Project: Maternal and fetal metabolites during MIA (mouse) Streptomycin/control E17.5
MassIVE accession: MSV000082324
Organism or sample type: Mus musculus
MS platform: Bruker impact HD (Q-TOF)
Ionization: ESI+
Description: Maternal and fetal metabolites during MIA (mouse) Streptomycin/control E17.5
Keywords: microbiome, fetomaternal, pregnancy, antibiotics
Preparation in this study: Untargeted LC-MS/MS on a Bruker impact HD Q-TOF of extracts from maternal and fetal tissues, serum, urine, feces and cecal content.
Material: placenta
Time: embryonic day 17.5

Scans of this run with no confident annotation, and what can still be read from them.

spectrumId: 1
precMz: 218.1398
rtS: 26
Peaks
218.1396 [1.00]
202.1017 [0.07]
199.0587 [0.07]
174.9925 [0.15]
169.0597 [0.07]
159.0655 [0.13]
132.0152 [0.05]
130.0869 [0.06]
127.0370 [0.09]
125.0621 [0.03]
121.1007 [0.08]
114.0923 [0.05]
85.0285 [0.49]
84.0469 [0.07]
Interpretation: Losses from the precursor: C3H9N to 159.0655. Fragments: 159.0655 C7H11O4+, 85.0285 C4H5O2+. Best ion formula, uncertain: C10H20NO4+.

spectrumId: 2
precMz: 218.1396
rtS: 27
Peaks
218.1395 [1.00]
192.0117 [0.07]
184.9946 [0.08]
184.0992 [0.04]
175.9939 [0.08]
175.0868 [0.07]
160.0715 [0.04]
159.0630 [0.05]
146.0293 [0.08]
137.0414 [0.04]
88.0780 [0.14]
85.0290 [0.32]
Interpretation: Composition C10H20NO4+; not identified further.

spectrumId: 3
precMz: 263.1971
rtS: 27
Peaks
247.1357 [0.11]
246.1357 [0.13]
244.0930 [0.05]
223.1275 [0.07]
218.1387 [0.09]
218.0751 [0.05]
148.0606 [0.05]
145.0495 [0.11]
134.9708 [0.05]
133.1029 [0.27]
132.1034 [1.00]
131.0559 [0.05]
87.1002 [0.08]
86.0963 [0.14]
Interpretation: Best ion formula, uncertain: C12H27N2O4+. This ion alone may not settle the call. Some main peaks are unassigned, so the spectrum may be mixed.

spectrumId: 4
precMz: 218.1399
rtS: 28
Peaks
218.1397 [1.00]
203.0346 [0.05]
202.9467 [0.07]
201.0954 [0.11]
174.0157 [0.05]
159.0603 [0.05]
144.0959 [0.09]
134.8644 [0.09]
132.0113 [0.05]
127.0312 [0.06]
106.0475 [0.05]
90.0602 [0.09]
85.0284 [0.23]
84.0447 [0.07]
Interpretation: Composition C10H20NO4+; not identified further. A better scan would help confirm this.

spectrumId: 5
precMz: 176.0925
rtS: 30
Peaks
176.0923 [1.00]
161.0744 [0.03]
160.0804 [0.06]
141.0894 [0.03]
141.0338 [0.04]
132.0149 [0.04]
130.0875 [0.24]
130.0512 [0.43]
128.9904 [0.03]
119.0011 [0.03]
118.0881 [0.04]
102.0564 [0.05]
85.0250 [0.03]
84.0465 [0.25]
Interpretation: Losses from the precursor: CH2O2 to 130.0875, C2H6O to 130.0512. Composition C7H14NO4+; not identified further. A better scan would help confirm this.

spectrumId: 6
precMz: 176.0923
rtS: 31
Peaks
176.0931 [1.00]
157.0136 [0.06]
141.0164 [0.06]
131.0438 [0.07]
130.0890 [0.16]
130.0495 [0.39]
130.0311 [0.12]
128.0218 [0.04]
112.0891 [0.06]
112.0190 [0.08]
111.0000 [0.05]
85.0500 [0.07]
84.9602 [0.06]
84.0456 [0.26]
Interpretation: Losses from the precursor: C2H6O to 130.0495. C7H14NO4+; most likely C7H13NO4 as [M+H]+. No structure assigned.

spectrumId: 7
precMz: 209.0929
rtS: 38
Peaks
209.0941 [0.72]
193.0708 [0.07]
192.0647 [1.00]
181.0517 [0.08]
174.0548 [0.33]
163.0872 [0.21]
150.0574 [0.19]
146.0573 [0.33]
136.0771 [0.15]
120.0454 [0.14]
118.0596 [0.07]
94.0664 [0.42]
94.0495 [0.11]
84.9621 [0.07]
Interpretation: Losses from the precursor: H2O + NH3 to 174.0548, CH2O2 to 163.0872. Composition C10H13N2O3+; not identified further. A better scan would help confirm this.

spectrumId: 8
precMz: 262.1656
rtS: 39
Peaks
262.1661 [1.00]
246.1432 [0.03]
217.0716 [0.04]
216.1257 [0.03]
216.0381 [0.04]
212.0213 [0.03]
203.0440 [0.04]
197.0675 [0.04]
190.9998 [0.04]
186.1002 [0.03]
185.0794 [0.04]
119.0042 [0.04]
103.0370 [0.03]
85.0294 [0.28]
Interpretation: Best ion formula, uncertain: C12H24NO5+. A better scan would help confirm this.

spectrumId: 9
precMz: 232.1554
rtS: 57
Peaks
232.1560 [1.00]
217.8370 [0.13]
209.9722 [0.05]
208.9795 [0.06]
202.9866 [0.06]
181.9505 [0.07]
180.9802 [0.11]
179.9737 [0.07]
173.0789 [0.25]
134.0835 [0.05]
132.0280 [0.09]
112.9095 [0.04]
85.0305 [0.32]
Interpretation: Composition C11H22NO4+; not identified further. A better scan would help confirm this.

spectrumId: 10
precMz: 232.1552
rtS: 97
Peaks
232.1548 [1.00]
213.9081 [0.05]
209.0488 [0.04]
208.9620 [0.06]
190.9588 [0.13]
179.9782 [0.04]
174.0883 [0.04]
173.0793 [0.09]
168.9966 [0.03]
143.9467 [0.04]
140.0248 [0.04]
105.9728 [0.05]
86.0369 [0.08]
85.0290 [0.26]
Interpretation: Composition C11H22NO4+; not identified further.

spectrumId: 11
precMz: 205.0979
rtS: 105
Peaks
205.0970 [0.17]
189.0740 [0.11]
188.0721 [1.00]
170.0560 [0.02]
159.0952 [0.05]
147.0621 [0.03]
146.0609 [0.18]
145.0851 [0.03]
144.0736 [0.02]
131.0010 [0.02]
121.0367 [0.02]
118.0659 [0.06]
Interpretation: Losses from the precursor: NH3 to 188.0721. Best ion formula, uncertain: C11H13N2O2+. A better scan would help confirm this.

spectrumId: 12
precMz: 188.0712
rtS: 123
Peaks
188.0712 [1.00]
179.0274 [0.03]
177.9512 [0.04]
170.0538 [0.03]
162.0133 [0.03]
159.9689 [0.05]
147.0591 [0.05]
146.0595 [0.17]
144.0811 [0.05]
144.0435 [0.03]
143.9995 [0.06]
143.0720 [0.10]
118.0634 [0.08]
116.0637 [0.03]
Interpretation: Losses from the precursor: CO2 to 144.0811. Fragments: 146.0595 C9H8NO+, 144.0811 C10H10N+. Composition C11H10NO2+; not identified further.

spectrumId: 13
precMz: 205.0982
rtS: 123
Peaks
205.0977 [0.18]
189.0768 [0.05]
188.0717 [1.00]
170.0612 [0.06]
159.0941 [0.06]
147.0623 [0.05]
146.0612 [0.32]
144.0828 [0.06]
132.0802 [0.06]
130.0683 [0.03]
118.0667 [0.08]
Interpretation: Losses from the precursor: NH3 to 188.0717. Best ion formula, uncertain: C11H13N2O2+. A better scan would help confirm this.
Structure candidates for C11H12N2O2 [M+H]+, most likely first: Tryptophan, NC(Cc1c[nH]c2ccccc12)C(=O)O: 0.42; not listed: 0.58

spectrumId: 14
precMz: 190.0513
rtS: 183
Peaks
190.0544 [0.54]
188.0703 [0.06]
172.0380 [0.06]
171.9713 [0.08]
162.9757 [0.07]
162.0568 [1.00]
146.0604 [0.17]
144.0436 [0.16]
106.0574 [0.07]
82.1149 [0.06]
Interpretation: Losses from the precursor: CO to 162.0568, CO2 to 146.0604. No confident formula. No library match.

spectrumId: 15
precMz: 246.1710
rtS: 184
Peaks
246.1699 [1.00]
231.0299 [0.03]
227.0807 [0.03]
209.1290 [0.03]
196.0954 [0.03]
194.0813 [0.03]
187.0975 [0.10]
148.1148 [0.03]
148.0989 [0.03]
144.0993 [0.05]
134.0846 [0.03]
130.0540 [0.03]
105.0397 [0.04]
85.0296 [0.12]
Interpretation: Losses from the precursor: C3H9N to 187.0975. Peaks explained: 187.0975 C9H15O4+, 85.0296 C4H5O2+. Best ion formula, uncertain: C12H24NO4+.

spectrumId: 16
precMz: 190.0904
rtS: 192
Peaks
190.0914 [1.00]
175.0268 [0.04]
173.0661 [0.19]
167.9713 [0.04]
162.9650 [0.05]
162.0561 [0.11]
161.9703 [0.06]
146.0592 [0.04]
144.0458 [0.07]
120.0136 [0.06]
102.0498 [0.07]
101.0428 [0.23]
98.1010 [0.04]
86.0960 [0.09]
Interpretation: Main product ions: 101.0428 C5H9S+, 86.0960 C5H12N+. C8H16NO2S+; most likely C8H15NO2S as [M+H]+. No structure assigned.

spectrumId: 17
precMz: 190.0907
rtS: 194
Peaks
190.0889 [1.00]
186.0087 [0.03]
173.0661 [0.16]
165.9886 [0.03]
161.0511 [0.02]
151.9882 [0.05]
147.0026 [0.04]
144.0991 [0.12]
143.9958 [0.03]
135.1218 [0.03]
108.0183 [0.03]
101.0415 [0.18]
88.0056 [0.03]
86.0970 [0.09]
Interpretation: Composition C8H16NO2S+; not identified further. A better scan would help confirm this.

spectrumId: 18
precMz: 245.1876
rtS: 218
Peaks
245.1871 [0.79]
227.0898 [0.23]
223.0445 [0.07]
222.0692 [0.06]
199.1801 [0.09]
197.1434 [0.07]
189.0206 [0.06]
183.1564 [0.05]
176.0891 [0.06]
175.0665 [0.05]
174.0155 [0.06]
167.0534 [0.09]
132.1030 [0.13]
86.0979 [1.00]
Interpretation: Best ion formula, uncertain: C12H25N2O3+. A better scan would help confirm this.

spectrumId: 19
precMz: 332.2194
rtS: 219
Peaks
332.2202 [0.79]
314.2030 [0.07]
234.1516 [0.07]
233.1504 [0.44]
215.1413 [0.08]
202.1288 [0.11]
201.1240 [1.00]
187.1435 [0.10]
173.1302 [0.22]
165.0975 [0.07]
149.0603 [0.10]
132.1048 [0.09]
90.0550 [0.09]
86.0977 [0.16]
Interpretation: Best ion formula, uncertain: C15H30N3O5+.
Structure candidates for C15H29N3O5 [M+H]+, most likely first: Ser-Ile-Ile, CCC(C)C(NC(=O)C(NC(=O)C(N)CO)C(C)CC)C(=O)O: 0.13; Ser-Leu-Leu, CC(C)CC(NC(=O)C(CC(C)C)NC(=O)C(N)CO)C(=O)O: 0.09; Ser-Ile-Leu, CCC(C)C(NC(=O)C(N)CO)C(=O)NC(CC(C)C)C(=O)O: 0.08; Ser-Leu-Ile, CCC(C)C(NC(=O)C(CC(C)C)NC(=O)C(N)CO)C(=O)O: 0.03; not listed: 0.67

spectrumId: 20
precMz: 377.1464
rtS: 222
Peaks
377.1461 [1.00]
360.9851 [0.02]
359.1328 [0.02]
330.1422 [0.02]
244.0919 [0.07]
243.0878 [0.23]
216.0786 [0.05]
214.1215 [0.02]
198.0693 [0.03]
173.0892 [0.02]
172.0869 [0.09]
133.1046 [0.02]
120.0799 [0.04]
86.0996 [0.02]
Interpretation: [M+H]+ of C17H20N4O6; best candidate, uncertain: Riboflavin, Cc1cc2nc3c(=O)[nH]c(=O)nc-3n(CC(O)C(O)C(O)CO)c2cc1C. Likely class: Pteridines and derivatives. A better scan would help confirm this.
Structure candidates for C17H20N4O6 [M+H]+, most likely first: Riboflavin, Cc1cc2nc3c(=O)[nH]c(=O)nc-3n(CC(O)C(O)C(O)CO)c2cc1C: 0.52; Cc1cc2nc(-c3nnco3)c(=O)n(CC(O)C(O)C(O)CO)c2cc1C: 0.08; Cc1cc2nc3[nH]c(=O)n(CC(O)C(O)C(O)CO)c(=O)c3nc2cc1C: 0.06; Cc1cccc2c1nc1c(=O)n(C)c(=O)nc-1n2CC(O)C(O)C(O)CO: 0.05; not listed: 0.29

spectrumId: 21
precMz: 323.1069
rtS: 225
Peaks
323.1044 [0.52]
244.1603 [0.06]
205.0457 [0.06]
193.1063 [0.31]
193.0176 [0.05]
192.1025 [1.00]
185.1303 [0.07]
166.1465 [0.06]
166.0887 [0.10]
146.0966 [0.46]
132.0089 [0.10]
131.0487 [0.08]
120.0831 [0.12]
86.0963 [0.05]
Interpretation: Small ions: 146.0966 C10H12N+, 86.0963 C5H12N+. No confident formula. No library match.

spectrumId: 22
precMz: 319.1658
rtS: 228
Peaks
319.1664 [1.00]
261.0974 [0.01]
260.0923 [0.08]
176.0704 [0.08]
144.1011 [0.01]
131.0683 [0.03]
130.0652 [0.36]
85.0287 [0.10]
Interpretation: Losses from the precursor: C3H9N to 260.0923. Peaks explained: 260.0923 C14H14NO4+, 176.0704 C10H10NO2+, 130.0652 C9H8N+, 85.0287 C4H5O2+. [M+H]+ of C17H22N2O4; best candidate, uncertain: C[N+](C)(C)CC(CC(=O)[O-])OC(=O)Cc1c[nH]c2ccccc12. Likely class: Indoles and derivatives.
Structure candidates for C17H22N2O4 [M+H]+, most likely first: C[N+](C)(C)CC(CC(=O)[O-])OC(=O)Cc1c[nH]c2ccccc12: 0.64; not listed: 0.36

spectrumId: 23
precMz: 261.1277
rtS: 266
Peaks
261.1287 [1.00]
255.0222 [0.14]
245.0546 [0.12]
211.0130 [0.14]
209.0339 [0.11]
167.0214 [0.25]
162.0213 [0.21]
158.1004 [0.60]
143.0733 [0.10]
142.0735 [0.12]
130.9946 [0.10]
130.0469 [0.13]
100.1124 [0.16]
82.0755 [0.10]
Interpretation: Best ion formula, uncertain: C11H21N2O3S+. A better scan would help confirm this.

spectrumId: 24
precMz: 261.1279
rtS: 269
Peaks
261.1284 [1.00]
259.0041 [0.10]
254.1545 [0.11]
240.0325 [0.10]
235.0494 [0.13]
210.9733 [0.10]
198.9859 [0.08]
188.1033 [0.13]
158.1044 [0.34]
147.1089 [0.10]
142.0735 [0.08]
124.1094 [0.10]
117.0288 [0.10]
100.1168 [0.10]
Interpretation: Best ion formula, uncertain: C11H21N2O3S+. A better scan would help confirm this.

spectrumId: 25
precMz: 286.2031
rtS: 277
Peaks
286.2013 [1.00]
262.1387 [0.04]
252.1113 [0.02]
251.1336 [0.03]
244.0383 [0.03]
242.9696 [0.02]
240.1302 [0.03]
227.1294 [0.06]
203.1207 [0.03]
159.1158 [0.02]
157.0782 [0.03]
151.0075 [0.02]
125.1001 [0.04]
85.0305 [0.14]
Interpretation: Losses from the precursor: C3H9N to 227.1294. Best ion formula, uncertain: C15H28NO4+. A better scan would help confirm this.

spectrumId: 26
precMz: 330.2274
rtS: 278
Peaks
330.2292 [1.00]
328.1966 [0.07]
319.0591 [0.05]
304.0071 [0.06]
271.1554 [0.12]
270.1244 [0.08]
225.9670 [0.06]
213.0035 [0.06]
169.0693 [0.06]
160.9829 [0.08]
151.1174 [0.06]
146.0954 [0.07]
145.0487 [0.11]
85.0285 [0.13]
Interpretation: Fragments: 271.1554 C14H23O5+, 85.0285 C4H5O2+. Best ion formula, uncertain: C17H32NO5+.

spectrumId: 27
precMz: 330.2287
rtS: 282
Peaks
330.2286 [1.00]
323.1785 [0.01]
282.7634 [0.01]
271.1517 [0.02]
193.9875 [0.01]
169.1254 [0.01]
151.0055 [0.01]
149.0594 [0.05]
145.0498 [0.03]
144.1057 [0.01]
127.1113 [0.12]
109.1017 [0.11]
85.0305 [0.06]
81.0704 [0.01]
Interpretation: Best ion formula, uncertain: C17H32NO5+. A better scan would help confirm this.

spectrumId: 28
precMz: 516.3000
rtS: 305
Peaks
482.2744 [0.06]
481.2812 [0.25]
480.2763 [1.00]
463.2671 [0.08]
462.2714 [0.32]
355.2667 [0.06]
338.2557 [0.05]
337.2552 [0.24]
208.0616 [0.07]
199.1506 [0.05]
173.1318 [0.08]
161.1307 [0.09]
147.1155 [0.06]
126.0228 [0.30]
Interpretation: Composition C26H46NO7S+; not identified further. A better scan would help confirm this.

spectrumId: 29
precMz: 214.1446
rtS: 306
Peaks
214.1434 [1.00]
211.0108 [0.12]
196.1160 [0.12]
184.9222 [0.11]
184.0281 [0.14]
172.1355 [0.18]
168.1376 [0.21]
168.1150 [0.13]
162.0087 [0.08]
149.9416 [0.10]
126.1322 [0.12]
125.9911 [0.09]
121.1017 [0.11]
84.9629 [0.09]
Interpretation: Best ion formula, uncertain: C11H20NO3+.
